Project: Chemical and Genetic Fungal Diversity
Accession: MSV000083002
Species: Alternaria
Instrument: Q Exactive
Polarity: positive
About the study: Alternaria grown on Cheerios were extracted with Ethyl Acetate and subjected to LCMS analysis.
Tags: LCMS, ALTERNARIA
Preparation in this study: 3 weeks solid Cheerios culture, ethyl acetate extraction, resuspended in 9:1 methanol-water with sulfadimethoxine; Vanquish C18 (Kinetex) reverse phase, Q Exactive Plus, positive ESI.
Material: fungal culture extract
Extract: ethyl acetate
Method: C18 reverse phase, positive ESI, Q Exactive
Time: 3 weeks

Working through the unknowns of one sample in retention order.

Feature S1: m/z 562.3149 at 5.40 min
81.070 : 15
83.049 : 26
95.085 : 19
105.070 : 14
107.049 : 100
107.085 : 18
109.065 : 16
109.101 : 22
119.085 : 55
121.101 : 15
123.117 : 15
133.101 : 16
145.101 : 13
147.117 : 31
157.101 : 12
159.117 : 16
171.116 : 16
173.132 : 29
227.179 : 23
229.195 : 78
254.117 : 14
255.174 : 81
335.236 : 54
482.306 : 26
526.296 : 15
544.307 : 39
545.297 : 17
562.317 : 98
Tentative composition C34H44NO6+.
Peaks:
m/z 81.070 C6H9+
m/z 83.049 C5H7O+
m/z 95.085 C7H11+
m/z 105.070 C8H9+
m/z 107.049 C7H7O+
m/z 107.085 C8H11+
m/z 109.065 C7H9O+
m/z 109.101 C8H13+
m/z 119.085 C9H11+
m/z 123.117 C9H15+
m/z 133.101 C10H13+
m/z 145.101 C11H13+
m/z 147.117 C11H15+
m/z 157.101 C12H13+
m/z 159.117 C12H15+
m/z 171.116 C13H15+
m/z 173.132 C13H17+
m/z 227.179 C17H23+
m/z 229.195 C17H25+
m/z 254.117 C16H16NO2+
m/z 255.174 C18H23O+
m/z 335.236 C24H31O+
m/z 482.306 C33H40NO2+
m/z 526.296 C34H40NO4+
m/z 562.317 C34H44NO6+ (precursor)

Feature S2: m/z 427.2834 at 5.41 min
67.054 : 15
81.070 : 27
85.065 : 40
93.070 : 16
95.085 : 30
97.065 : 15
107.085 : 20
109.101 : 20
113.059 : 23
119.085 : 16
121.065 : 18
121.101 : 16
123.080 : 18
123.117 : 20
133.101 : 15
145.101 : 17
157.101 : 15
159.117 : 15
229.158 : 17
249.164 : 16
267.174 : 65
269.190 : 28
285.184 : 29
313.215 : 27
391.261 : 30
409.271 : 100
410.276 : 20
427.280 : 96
Low-mass fragments fit 159.117 C12H15+, 157.101 C12H13+, 145.101 C11H13+, 133.101 C10H13+, 123.117 C9H15+, 123.080 C8H11O+, 121.065 C8H9O+, 119.085 C9H11+, 113.059 C6H9O2+, 109.101 C8H13+, 107.085 C8H11+, 97.065 C6H9O+, 95.085 C7H11+, 93.070 C7H9+, 85.065 C5H9O+, 81.070 C6H9+, 67.054 C5H7+.

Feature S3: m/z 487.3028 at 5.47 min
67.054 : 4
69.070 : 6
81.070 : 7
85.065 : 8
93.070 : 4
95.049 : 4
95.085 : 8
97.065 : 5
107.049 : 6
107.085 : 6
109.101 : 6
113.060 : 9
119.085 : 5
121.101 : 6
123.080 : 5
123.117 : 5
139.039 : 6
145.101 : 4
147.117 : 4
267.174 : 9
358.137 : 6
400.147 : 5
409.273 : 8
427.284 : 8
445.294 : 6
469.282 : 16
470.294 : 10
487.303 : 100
Tentative composition C27H44NaO6+.
Peaks:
m/z 67.054 C5H7+
m/z 69.070 C5H9+
m/z 81.070 C6H9+
m/z 85.065 C5H9O+
m/z 93.070 C7H9+
m/z 95.049 C6H7O+
m/z 95.085 C7H11+
m/z 97.065 C6H9O+
m/z 107.049 C7H7O+
m/z 107.085 C8H11+
m/z 109.101 C8H13+
m/z 113.060 C6H9O2+
m/z 119.085 C9H11+
m/z 123.080 C8H11O+
m/z 123.117 C9H15+
m/z 139.039 C7H7O3+
m/z 145.101 C11H13+
m/z 147.117 C11H15+
m/z 267.174 C19H23O+
m/z 409.273 C27H37O3+
m/z 427.284 C27H39O4+
m/z 445.294 C27H41O5+
m/z 487.303 C27H44NaO6+ (precursor)

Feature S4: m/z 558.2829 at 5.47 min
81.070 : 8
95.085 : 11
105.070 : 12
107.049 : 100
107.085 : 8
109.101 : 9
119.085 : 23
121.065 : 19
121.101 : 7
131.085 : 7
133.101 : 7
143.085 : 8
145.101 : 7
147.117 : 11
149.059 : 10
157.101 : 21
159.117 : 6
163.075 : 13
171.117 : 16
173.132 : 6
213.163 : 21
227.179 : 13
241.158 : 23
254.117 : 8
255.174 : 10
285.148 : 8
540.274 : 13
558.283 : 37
Candidate ion formulas, none certain: C34H40NO6+, score 0.51; C26H44N3O8S+, score 0.08. If C34H40NO6+: fragments: 540.274 C34H38NO5+, 285.148 C18H21O3+, 255.174 C18H23O+, 254.117 C16H16NO2+, 241.158 C17H21O+, 227.179 C17H23+, 213.163 C16H21+, 173.132 C13H17+, 171.117 C13H15+, 163.075 C10H11O2+, 159.117 C12H15+, 157.101 C12H13+, 149.059 C9H9O2+, 147.117 C11H15+, 145.101 C11H13+, 143.085 C11H11+, 133.101 C10H13+, 131.085 C10H11+, 121.065 C8H9O+, 119.085 C9H11+, 109.101 C8H13+, 107.085 C8H11+, 107.049 C7H7O+, 105.070 C8H9+, 95.085 C7H11+, 81.070 C6H9+.

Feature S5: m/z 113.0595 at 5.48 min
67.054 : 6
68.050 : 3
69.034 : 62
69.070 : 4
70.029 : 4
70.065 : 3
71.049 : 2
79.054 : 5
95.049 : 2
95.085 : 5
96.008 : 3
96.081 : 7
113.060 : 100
[M+H-H2O]+ of C6H10O3; best candidate, uncertain: (Hydroxyethyl)methacrylate, C=C(C)C(=O)OCCO.
Peaks:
m/z 67.054 C5H7+
m/z 69.034 C4H5O+
m/z 69.070 C5H9+
m/z 95.049 C6H7O+
m/z 113.060 C6H9O2+ (precursor)
Possible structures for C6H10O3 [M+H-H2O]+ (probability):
(Hydroxyethyl)methacrylate, C=C(C)C(=O)OCCO: 0.67
other: 0.33

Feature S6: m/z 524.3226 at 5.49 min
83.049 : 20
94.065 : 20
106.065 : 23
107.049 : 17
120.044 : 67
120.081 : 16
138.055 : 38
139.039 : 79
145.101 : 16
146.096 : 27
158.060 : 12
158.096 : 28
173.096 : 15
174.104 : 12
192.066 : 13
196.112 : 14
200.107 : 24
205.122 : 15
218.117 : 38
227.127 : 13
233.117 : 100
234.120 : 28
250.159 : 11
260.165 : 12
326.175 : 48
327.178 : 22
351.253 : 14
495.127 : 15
Low-mass fragments fit 158.096 C11H12N+, 146.096 C10H12N+, 145.101 C11H13+, 139.039 C7H7O3+, 138.055 C7H8NO2+, 120.081 C8H10N+, 107.049 C7H7O+, 106.065 C7H8N+, 94.065 C6H8N+, 83.049 C5H7O+. Possible markers: 120.081 (phenylalanine immonium).

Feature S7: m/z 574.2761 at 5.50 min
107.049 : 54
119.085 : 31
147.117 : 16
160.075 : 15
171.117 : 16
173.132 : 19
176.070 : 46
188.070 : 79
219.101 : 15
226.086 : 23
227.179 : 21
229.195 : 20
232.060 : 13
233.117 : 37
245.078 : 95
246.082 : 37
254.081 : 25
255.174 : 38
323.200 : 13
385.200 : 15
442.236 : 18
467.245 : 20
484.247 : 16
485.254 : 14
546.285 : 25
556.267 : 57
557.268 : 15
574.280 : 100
Candidate ion formulas, none certain: C32H41NNaO7+, score 0.45; C30H44N3O4S2+, score 0.21. Low-mass fragments fit 173.132 C13H17+, 171.117 C13H15+, 147.117 C11H15+, 119.085 C9H11+, 107.049 C7H7O+.

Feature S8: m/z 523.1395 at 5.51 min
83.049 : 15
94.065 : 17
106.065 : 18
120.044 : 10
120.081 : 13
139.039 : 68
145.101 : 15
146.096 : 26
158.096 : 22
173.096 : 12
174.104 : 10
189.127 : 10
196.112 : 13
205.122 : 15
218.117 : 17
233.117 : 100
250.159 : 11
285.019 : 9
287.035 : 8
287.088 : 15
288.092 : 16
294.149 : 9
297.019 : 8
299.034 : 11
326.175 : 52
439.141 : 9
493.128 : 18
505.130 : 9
Precursor loses CH2O to 493.128. Low-mass fragments fit 158.096 C11H12N+, 146.096 C10H12N+, 145.101 C11H13+, 139.039 C7H7O3+, 120.081 C8H10N+, 106.065 C7H8N+, 94.065 C6H8N+, 83.049 C5H7O+.

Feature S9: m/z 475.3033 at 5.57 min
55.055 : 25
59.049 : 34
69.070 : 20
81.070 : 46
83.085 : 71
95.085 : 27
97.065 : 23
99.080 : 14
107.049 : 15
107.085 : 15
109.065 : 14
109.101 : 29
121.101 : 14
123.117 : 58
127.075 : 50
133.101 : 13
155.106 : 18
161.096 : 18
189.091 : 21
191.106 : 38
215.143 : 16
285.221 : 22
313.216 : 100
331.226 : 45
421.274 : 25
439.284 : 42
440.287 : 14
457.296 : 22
Ion C28H43O6+, likely [M+H]+ of C28H42O6; structure open.
Peaks:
m/z 55.055 C4H7+
m/z 59.049 C3H7O+
m/z 69.070 C5H9+
m/z 81.070 C6H9+
m/z 83.085 C6H11+
m/z 95.085 C7H11+
m/z 97.065 C6H9O+
m/z 99.080 C6H11O+
m/z 107.049 C7H7O+
m/z 107.085 C8H11+
m/z 109.065 C7H9O+
m/z 109.101 C8H13+
m/z 123.117 C9H15+
m/z 127.075 C7H11O2+
m/z 133.101 C10H13+
m/z 155.106 C9H15O2+
m/z 161.096 C11H13O+
m/z 189.091 C12H13O2+
m/z 191.106 C12H15O2+
m/z 215.143 C15H19O+
m/z 285.221 C20H29O+
m/z 313.216 C21H29O2+
m/z 331.226 C21H31O3+
m/z 421.274 C28H37O3+
m/z 439.284 C28H39O4+

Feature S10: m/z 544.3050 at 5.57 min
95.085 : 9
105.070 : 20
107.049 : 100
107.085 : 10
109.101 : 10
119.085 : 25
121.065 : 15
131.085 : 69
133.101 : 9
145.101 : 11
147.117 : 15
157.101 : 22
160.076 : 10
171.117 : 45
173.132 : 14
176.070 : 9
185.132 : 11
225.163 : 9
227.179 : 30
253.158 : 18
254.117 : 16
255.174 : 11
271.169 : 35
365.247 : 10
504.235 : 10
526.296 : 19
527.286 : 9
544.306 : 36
Ion C34H42NO5+, likely [M+H]+ of C34H41NO5; structure open.
Peaks:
m/z 95.085 C7H11+
m/z 105.070 C8H9+
m/z 107.049 C7H7O+
m/z 107.085 C8H11+
m/z 109.101 C8H13+
m/z 119.085 C9H11+
m/z 121.065 C8H9O+
m/z 131.085 C10H11+
m/z 133.101 C10H13+
m/z 145.101 C11H13+
m/z 147.117 C11H15+
m/z 157.101 C12H13+
m/z 160.076 C10H10NO+
m/z 171.117 C13H15+
m/z 173.132 C13H17+
m/z 176.070 C10H10NO2+
m/z 185.132 C14H17+
m/z 225.163 C17H21+
m/z 227.179 C17H23+
m/z 253.158 C18H21O+
m/z 254.117 C16H16NO2+
m/z 255.174 C18H23O+
m/z 271.169 C18H23O2+
m/z 365.247 C25H33O2+
m/z 526.296 C34H40NO4+
m/z 544.306 C34H42NO5+ (precursor)
Possible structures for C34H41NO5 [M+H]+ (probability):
Phomapyrrolidone C, CC1=CC2(C)C(=C(C)C3C4CC(C)CC(C)C4C4Oc5ccc(cc5)CC5(O)N=C(O)C6(OC56)C(=O)C2C43)C1C: 0.09
CC1=CC2(C)C3C(=O)C45C(=O)NC(O)(Cc6ccc(cc6)OC6C7C(C)CC(CO)CC7C1C63)C4CC=C(C)C25: 0.04
other: 0.87

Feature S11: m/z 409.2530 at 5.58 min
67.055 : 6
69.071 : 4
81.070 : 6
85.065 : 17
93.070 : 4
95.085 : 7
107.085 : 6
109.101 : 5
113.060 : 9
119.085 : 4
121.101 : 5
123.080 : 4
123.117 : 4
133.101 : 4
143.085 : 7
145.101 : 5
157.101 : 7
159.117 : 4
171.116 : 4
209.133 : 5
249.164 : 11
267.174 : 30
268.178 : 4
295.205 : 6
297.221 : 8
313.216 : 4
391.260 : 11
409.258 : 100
Low-mass fragments fit 171.116 C13H15+, 159.117 C12H15+, 157.101 C12H13+, 145.101 C11H13+, 143.085 C11H11+, 133.101 C10H13+, 123.117 C9H15+, 123.080 C8H11O+, 119.085 C9H11+, 113.060 C6H9O2+, 109.101 C8H13+, 107.085 C8H11+, 95.085 C7H11+, 93.070 C7H9+, 85.065 C5H9O+, 81.070 C6H9+.

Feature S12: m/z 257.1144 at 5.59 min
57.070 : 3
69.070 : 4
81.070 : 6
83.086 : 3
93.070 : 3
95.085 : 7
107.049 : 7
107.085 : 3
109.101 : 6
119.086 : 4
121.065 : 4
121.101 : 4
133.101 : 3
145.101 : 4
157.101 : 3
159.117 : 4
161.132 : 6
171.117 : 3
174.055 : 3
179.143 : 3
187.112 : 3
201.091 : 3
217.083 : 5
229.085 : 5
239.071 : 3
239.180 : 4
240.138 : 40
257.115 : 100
Composition C14H18NaO3+; not identified further. This ion alone may not settle the call.

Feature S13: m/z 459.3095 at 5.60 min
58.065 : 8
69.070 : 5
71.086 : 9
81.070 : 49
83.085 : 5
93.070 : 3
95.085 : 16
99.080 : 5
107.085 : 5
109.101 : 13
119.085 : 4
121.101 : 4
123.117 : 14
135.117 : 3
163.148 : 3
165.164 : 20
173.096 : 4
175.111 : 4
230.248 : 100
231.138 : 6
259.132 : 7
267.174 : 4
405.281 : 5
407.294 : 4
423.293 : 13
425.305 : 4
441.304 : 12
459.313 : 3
Tentative composition C28H43O5+.

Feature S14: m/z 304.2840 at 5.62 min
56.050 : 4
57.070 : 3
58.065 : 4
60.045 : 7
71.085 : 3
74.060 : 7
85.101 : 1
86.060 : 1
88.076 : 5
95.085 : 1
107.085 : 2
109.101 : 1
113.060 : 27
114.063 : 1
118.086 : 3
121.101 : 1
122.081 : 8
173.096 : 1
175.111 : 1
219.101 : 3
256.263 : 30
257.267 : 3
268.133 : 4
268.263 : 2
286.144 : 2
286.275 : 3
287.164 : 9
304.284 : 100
Tentatively N,N-bis(2-hydroxyethyl)tridecan-1-amine oxide, CCCCCCCCCCCCC[N+]([O-])(CCO)CCO or a related isomer (C17H37NO3, [M+H]+). Class: Organonitrogen compounds.
Peaks:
m/z 56.050 C3H6N+
m/z 57.070 C4H9+
m/z 58.065 C3H8N+
m/z 60.045 C2H6NO+
m/z 71.085 C5H11+
m/z 74.060 C3H8NO+
m/z 85.101 C6H13+
m/z 86.060 C4H8NO+
m/z 88.076 C4H10NO+
m/z 107.085 C8H11+
m/z 113.060 C6H9O2+
m/z 118.086 C5H12NO2+
m/z 122.081 C4H12NO3+
m/z 256.263 C16H34NO+
m/z 268.263 C17H34NO+
m/z 304.284 C17H38NO3+ (precursor)
Possible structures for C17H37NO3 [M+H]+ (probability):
N,N-bis(2-hydroxyethyl)tridecan-1-amine oxide, CCCCCCCCCCCCC[N+]([O-])(CCO)CCO: 0.58
other: 0.42

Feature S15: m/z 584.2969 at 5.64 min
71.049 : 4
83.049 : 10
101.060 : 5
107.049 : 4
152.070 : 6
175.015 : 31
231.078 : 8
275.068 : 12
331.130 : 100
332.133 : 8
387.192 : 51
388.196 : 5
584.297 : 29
Candidate ion formulas, none certain: C29H47NO9P+, score 0.89. If C29H47NO9P+: assigned ions: 387.192 C19H32O6P+, 331.130 C15H24O6P+, 275.068 C11H16O6P+, 231.078 C10H16O4P+, 175.015 C6H8O4P+, 152.070 C8H10NO2+, 107.049 C7H7O+, 101.060 C5H9O2+, 83.049 C5H7O+, 71.049 C4H7O+.

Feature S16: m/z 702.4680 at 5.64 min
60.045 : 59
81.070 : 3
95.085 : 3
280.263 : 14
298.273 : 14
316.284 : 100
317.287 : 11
Candidate ion formulas, none certain: C39H64N3O8+, score 0.32. Low-mass fragments fit 60.045 C2H6NO+.

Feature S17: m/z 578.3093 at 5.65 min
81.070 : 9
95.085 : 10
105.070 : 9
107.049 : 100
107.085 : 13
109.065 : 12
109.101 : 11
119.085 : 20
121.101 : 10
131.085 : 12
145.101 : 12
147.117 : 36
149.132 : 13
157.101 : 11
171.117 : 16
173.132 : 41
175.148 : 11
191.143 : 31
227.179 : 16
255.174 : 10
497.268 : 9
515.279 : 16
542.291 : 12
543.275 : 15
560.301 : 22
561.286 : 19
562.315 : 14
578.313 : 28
Candidate ion formulas, none certain: C34H44NO7+, score 0.75. If C34H44NO7+: fragment formulas: 561.286 C34H41O7+, 560.301 C34H42NO6+, 543.275 C34H39O6+, 542.291 C34H40NO5+, 515.279 C33H39O5+, 497.268 C33H37O4+, 255.174 C18H23O+, 227.179 C17H23+, 191.143 C13H19O+, 175.148 C13H19+, 173.132 C13H17+, 171.117 C13H15+, 157.101 C12H13+, 149.132 C11H17+, 147.117 C11H15+, 145.101 C11H13+, 131.085 C10H11+, 119.085 C9H11+, 109.101 C8H13+, 109.065 C7H9O+, 107.085 C8H11+, 107.049 C7H7O+, 105.070 C8H9+, 95.085 C7H11+, 81.070 C6H9+.

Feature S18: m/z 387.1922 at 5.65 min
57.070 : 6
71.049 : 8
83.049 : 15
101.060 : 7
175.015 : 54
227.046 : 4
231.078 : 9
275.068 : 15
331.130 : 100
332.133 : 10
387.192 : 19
Tentative composition C21H27N2O5+.

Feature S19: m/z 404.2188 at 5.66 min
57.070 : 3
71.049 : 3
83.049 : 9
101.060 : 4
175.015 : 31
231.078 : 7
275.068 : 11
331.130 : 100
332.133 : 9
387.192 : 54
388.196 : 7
Reads as metal adduct ion.
